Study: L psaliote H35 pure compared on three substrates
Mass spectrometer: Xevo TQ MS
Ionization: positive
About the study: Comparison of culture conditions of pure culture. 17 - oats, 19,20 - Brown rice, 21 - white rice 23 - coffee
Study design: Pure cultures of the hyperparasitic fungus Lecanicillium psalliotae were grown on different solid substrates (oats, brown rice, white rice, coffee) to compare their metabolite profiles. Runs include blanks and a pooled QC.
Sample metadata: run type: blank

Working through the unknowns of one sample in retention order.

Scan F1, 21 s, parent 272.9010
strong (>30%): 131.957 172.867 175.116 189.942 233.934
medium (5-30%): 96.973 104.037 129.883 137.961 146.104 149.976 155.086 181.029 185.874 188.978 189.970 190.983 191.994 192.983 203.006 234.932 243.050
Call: Ion formula probably C6H3BrNaO6+. Some main peaks are unassigned, so the spectrum may be mixed.

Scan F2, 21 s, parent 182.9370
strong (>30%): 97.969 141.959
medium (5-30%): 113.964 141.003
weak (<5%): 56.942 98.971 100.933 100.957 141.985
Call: Reads as inorganic or metal-containing ion. (p = 0.80)

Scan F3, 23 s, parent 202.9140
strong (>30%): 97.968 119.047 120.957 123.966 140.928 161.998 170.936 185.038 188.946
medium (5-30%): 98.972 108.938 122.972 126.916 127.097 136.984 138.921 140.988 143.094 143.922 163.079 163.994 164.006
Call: Reads as inorganic or metal-containing ion. (p = 0.65)

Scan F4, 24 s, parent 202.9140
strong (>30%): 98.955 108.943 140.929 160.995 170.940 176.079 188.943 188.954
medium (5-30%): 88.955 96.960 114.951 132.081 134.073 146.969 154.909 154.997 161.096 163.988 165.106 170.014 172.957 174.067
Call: Reads as inorganic or metal-containing ion. (p = 0.65)

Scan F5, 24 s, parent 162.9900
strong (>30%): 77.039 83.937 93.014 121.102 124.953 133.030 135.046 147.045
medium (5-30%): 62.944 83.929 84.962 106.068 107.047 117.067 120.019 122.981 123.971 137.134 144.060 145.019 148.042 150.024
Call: Unassigned.

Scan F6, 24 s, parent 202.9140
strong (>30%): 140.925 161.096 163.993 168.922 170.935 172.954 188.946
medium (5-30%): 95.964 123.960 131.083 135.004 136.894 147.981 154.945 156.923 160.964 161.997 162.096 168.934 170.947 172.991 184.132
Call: Reads as inorganic or metal-containing ion. (p = 0.65)

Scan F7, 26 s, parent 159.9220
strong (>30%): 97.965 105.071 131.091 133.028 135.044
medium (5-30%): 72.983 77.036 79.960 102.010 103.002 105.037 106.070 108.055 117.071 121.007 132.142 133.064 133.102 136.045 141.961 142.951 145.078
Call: Not annotated.

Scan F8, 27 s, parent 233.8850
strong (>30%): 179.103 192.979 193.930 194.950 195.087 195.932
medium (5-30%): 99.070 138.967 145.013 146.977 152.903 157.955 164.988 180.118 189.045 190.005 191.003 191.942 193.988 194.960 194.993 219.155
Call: Reads as inorganic or metal-containing ion. (p = 0.65)

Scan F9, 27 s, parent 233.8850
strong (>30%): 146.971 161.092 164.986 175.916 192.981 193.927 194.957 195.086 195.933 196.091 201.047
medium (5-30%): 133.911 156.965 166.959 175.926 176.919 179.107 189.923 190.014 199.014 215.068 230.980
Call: Reads as inorganic or metal-containing ion. (p = 0.65)

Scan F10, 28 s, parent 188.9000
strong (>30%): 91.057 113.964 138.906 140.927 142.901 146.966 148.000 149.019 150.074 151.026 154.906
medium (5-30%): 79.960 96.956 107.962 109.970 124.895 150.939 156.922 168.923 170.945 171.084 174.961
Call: Reads as inorganic or metal-containing ion. (p = 0.65)

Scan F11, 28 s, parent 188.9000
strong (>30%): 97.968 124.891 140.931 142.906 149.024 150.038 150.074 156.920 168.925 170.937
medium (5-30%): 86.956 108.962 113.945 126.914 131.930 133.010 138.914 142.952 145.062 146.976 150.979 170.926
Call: Reads as inorganic or metal-containing ion. (p = 0.65)

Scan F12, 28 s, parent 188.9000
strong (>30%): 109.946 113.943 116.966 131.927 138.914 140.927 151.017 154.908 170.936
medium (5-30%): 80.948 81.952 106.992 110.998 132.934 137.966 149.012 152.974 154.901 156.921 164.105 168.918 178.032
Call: Reads as inorganic or metal-containing ion. (p = 0.65)

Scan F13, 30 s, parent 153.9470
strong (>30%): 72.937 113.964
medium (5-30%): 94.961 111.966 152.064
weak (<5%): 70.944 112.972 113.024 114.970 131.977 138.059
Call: Reads as inorganic or metal-containing ion. (p = 0.80)

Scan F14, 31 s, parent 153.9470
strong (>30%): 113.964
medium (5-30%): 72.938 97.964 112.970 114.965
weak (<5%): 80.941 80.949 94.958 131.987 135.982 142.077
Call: Reads as inorganic or metal-containing ion. (p = 0.80)

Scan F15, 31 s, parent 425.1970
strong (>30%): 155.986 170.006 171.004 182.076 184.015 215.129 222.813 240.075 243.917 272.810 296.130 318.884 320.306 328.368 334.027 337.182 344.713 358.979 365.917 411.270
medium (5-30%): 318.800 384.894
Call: Ion formula probably C25H29O6+. Some main peaks are unassigned, so the spectrum may be mixed.

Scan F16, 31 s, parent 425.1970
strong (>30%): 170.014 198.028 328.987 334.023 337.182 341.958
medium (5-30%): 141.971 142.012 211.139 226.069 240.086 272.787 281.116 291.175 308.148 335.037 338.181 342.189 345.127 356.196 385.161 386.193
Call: Ion formula probably C25H29O6+. This scan alone may not settle the call. Some main peaks are unassigned, so the spectrum may be mixed.

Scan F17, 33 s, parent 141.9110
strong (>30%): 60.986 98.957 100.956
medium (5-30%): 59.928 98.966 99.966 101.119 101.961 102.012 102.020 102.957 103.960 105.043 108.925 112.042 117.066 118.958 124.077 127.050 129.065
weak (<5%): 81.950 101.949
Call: Reads as inorganic or metal-containing ion. (p = 0.65)

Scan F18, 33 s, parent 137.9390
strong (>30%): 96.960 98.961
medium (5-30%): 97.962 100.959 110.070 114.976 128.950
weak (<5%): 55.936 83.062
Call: Reads as inorganic or metal-containing ion. (p = 0.80)

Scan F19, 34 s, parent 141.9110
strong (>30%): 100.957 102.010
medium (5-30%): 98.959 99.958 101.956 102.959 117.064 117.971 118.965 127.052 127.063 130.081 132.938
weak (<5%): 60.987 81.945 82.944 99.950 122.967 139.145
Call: Reads as inorganic or metal-containing ion. (p = 0.80)

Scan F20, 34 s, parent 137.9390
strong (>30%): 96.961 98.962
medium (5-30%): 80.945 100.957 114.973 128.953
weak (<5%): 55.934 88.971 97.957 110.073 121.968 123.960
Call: Reads as inorganic or metal-containing ion. (p = 0.80)

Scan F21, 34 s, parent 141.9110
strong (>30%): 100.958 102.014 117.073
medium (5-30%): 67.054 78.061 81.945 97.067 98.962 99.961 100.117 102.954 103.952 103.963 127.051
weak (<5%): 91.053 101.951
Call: Reads as inorganic or metal-containing ion. This scan alone may not settle the call. (p = 0.78)

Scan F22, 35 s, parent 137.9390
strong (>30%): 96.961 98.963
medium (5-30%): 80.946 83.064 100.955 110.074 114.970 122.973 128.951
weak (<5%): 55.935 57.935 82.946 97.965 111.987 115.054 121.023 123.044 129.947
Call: Reads as inorganic or metal-containing ion. (p = 0.80)
